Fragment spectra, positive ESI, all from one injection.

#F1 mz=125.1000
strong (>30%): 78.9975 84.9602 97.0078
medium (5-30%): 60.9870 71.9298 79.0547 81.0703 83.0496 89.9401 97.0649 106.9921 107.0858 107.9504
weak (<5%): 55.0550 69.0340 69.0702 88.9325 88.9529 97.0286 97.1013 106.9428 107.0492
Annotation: Unknown. It comes off at 269 s.

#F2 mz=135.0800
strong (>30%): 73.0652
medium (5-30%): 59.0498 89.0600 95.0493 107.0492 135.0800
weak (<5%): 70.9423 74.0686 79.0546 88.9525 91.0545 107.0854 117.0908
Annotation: Ion formula C9H11O+; adduct and structure open. It comes off at 266 s.

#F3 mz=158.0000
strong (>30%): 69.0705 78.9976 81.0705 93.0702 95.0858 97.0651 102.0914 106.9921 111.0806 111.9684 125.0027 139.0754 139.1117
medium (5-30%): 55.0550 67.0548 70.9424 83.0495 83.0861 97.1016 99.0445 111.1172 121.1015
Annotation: Not annotated. It comes off at 270 s.

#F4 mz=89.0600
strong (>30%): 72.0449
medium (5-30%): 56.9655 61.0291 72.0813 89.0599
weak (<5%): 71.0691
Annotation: Mass differences fit C2H4 to 61.0291. It comes off at 267 s.

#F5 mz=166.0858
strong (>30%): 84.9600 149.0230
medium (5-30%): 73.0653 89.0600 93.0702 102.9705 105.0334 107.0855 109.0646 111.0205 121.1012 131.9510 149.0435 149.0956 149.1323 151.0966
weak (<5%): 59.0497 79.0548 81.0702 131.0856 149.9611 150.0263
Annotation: Best ion formula, uncertain: C9H12NO2+. Much of the strong signal is not assigned to this ion. It comes off at 271 s.

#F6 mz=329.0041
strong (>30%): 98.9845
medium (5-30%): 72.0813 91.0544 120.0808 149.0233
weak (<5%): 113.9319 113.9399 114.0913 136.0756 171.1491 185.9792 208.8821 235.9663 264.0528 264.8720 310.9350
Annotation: Fragments with one fitting formula: 120.0808 C8H10N+, 91.0544 C7H7+, 72.0813 C4H10N+. Possible markers: 91.0544 (benzyl or tropylium). It comes off at 272 s.

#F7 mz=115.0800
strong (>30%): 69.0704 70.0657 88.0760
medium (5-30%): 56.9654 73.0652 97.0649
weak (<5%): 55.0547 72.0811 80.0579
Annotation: Unknown. It comes off at 268 s.

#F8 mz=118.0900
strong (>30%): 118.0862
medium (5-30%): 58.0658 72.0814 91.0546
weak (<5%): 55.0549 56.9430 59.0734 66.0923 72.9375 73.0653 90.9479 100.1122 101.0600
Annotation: No confident match or formula. It comes off at 271 s.

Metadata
Listed for the study as a whole: Bacteria, Fungi
MS platform: Q Exactive Plus
This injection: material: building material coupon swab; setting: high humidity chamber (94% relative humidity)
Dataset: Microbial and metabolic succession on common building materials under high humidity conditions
Tags: metabolomics, built environment
